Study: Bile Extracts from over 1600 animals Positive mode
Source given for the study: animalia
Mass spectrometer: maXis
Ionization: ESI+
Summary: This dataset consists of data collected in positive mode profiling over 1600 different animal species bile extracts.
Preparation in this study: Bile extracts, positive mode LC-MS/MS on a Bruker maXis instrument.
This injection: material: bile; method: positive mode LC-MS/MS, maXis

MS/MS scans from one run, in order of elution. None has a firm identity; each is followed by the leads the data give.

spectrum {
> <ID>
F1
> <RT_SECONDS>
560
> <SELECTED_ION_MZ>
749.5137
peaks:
ion at 123.0816, 2 <C8H11O+>
ion at 125.0896, 3
ion at 135.0085, 4
ion at 162.0492, 2
ion at 174.9565, 2
ion at 184.0707, 2
ion at 185.1181, 2 <C10H17O3+>
ion at 187.1324, 2 <C10H19O3+>
ion at 200.9499, 2 <C2HO11+>
ion at 207.2131, 2
ion at 216.9234, 12
ion at 225.1096, 24
ion at 226.1105, 5
ion at 226.9520, 15
ion at 239.1357, 4
ion at 250.1641, 2 <C11H24NO5+>
ion at 265.1382, 2 <C10H21N2O6+>
ion at 267.2339, 2 <C17H31O2+>
ion at 272.9694, 2
ion at 379.3081, 2
ion at 420.9015, 2
ion at 443.2634, 5
ion at 449.2928, 2
ion at 465.1889, 3
ion at 465.2484, 31
ion at 466.1990, 3
ion at 466.2480, 7
ion at 525.4172, 5 <C31H57O6+>
ion at 526.4097, 2 <C30H56NO6+>
ion at 547.2489, 4
ion at 547.3939, 29 <C28H55N2O8+>
ion at 548.3950, 8
ion at 745.5129, 3
ion at 746.5466, 2
ion at 747.5388, 15
ion at 749.5162, 100 <C38H73N2O12+ precursor>
}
Ion formula probably C38H73N2O12+. Confidence 0.66.

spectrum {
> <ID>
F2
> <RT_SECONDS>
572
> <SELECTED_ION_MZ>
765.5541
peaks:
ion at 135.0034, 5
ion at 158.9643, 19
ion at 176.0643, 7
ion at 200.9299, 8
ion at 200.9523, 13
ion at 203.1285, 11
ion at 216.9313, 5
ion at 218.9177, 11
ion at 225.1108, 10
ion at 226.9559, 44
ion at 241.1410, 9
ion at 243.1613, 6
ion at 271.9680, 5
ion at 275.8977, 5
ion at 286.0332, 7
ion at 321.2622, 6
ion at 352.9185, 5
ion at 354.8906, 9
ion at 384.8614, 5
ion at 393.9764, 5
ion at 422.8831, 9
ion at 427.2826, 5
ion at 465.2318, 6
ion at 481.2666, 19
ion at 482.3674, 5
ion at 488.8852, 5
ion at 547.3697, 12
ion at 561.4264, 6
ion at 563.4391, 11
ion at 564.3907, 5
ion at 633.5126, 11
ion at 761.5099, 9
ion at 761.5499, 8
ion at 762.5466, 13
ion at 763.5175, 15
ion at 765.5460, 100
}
Composition C43H78N2O7P+; not identified further. Another ion of the same compound would help confirm this.

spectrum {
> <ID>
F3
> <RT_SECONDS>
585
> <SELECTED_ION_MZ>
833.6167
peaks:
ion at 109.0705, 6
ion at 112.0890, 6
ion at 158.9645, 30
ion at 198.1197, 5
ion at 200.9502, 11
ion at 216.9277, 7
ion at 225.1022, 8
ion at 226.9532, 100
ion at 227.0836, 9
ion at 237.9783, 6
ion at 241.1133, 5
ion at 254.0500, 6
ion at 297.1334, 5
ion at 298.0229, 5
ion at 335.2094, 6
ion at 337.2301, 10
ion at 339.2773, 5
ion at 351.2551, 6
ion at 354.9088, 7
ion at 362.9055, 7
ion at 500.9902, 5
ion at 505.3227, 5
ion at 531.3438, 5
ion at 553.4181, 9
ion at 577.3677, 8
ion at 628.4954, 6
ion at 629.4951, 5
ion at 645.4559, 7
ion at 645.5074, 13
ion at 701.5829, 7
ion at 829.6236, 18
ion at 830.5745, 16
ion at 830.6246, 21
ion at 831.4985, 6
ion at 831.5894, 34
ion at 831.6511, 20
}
Ion formula probably C48H86N2O7P+. Another ion of the same compound would help confirm this. Some main peaks are unassigned, so the spectrum may be mixed.

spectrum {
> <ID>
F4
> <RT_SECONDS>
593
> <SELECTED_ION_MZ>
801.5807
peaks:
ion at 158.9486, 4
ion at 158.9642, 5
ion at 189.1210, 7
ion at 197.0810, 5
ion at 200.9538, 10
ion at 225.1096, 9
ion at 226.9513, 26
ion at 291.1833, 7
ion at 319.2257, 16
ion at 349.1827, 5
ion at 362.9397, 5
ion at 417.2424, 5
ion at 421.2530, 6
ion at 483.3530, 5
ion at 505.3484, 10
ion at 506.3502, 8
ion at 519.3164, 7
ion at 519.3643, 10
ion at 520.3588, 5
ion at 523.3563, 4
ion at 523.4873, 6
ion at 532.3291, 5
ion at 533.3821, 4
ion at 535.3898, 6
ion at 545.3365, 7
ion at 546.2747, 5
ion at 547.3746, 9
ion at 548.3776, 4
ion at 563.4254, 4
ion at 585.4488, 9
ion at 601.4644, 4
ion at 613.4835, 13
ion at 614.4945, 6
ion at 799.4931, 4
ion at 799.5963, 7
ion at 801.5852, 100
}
Ion formula probably C44H83NO9P+. The selected precursor is its M+1 isotope peak. Confidence 0.78.

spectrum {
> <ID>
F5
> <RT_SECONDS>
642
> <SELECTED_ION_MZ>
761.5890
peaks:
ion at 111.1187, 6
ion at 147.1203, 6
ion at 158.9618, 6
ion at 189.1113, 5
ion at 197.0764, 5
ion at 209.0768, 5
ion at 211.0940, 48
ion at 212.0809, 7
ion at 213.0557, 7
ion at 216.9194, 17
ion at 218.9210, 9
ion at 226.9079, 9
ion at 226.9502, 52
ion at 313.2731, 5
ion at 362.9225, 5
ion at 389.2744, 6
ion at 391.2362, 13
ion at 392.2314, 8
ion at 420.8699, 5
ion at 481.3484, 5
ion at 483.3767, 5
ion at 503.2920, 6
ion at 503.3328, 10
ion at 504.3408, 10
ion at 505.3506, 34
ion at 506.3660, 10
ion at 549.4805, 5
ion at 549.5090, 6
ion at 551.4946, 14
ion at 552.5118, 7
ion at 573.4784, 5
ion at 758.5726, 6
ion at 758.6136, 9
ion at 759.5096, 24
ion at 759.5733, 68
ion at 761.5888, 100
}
Ion formula probably C42H83NO8P+. The selected precursor is its M+1 isotope peak.

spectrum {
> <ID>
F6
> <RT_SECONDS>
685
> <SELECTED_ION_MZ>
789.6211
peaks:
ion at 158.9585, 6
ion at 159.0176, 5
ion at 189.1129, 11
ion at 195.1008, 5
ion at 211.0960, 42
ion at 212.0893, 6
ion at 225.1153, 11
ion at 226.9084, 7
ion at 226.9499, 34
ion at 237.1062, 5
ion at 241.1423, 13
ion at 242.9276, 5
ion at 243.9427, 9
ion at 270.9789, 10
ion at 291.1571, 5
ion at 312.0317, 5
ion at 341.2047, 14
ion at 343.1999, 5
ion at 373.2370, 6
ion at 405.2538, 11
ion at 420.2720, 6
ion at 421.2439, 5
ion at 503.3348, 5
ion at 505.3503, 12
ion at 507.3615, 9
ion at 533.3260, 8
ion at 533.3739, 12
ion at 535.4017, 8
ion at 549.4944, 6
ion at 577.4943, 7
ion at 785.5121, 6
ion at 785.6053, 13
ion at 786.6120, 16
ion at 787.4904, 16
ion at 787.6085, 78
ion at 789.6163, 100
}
Ion formula probably C44H87NO8P+. The selected precursor is its M+1 isotope peak.
